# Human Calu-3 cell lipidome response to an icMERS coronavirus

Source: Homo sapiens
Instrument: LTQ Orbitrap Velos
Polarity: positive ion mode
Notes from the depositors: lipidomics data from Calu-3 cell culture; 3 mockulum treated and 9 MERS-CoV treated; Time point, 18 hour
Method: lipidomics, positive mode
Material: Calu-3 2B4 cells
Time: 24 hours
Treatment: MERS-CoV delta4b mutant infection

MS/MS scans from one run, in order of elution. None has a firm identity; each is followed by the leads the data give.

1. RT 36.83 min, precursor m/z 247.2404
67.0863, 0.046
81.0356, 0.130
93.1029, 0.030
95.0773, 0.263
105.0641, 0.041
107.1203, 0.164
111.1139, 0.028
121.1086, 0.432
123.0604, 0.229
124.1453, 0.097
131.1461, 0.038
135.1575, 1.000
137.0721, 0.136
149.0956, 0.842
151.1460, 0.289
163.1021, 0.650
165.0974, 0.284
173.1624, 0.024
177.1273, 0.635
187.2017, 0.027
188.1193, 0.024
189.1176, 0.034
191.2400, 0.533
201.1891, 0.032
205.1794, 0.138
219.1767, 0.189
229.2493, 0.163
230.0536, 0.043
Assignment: The ion is C18H31+. This scan alone may not settle the call. Some main peaks are unassigned, so the spectrum may be mixed.

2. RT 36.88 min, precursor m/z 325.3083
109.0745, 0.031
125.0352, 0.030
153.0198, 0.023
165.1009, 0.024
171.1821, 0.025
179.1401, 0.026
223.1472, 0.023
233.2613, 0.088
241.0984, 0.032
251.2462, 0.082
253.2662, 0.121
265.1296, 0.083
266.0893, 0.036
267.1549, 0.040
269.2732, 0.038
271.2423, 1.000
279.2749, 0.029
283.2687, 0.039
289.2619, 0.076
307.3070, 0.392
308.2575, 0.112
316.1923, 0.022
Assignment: The ion is C21H41O2+. This scan alone may not settle the call. Some main peaks are unassigned, so the spectrum may be mixed.

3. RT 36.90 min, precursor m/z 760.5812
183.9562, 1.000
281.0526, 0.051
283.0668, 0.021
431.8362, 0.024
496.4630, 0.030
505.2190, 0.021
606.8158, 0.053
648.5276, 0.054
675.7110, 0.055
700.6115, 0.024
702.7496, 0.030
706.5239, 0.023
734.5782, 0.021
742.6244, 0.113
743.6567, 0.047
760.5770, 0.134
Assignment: Ion formula probably C42H83NO8P+. This scan alone may not settle the call.

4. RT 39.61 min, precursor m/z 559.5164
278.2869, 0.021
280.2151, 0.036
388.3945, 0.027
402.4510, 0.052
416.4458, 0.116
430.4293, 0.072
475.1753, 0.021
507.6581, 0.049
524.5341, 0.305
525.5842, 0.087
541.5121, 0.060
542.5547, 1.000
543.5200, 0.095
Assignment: Ion formula probably C36H67N2O2+. This scan alone may not settle the call. Some main peaks are unassigned, so the spectrum may be mixed.

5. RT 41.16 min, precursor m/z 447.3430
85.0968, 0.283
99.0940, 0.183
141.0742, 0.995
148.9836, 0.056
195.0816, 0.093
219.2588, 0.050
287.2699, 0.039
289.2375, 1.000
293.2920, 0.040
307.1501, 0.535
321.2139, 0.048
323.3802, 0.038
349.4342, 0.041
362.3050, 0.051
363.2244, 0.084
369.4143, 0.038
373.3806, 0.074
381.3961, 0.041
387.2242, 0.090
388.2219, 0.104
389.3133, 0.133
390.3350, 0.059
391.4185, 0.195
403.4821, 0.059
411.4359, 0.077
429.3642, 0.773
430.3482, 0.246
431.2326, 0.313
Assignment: Ion formula probably C28H47O4+. Some main peaks are unassigned, so the spectrum may be mixed.

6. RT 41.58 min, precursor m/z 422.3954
93.0693, 0.281 <C7H9+>
95.0849, 0.608 <C7H11+>
97.1005, 0.313 <C7H13+>
107.0850, 0.334 <C8H11+>
109.1007, 0.403 <C8H13+>
111.1162, 0.151 <C8H15+>
119.0849, 0.062 <C9H11+>
121.1007, 1.000 <C9H13+>
123.1163, 0.240 <C9H15+>
125.0953, 0.053 <C8H13O+>
131.0851, 0.067 <C10H11+>
133.1007, 0.054 <C10H13+>
135.1163, 0.851 <C10H15+>
137.1320, 0.084 <C10H17+>
145.1008, 0.070 <C11H13+>
149.0954, 0.061 <C10H13O+>
149.1320, 0.383 <C11H17+>
159.1165, 0.060 <C12H15+>
163.1111, 0.057 <C11H15O+>
163.1479, 0.136 <C12H19+>
173.1317, 0.064 <C13H17+>
303.3025, 0.076 <C22H39+>
359.3655, 0.505 <C26H47+>
369.3497, 0.167 <C27H45+>
377.3771, 0.093 <C26H49O+>
387.3604, 0.182 <C27H47O+>
405.3715, 0.154 <C27H49O2+>
422.3988, 0.192 <precursor>
Assignment: Ion formula probably C27H52NO2+.

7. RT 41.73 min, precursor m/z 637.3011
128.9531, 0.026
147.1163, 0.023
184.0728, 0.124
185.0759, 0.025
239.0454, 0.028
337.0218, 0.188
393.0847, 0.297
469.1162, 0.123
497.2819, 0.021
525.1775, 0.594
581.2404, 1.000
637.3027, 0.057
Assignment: Ranked ion formulas (unconfirmed): C28H46N4NaO11+ (score 0.11, explains 85%). Losses from the precursor: C4H8 to 581.2404.

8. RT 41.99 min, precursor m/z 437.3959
95.0849, 0.577 <C7H11+>
97.1004, 0.497 <C7H13+>
109.1006, 0.619 <C8H13+>
111.1163, 0.451 <C8H15+>
121.1008, 0.141 <C9H13+>
123.1163, 0.524 <C9H15+>
125.1320, 0.235 <C9H17+>
128.9527, 0.068
135.1164, 0.079 <C10H15+>
137.1321, 0.376 <C10H17+>
139.1474, 0.074 <C10H19+>
141.0899, 0.067 <C8H13O2+>
147.1165, 0.093 <C11H15+>
151.1118, 0.127 <C10H15O+>
151.1475, 0.312 <C11H19+>
163.1470, 0.070 <C12H19+>
165.1631, 0.154 <C12H21+>
175.1478, 0.083 <C13H19+>
179.1425, 0.074 <C12H19O+>
179.1780, 0.082 <C13H23+>
189.1620, 0.088
203.1781, 0.071 <C15H23+>
319.3345, 0.353 <C23H43+>
329.3187, 0.739
347.3294, 0.792 <C24H43O+>
365.3394, 0.179 <C24H45O2+>
418.4272, 0.068
437.3951, 1.000 <precursor>
Assignment: Ion formula probably C28H53O3+.
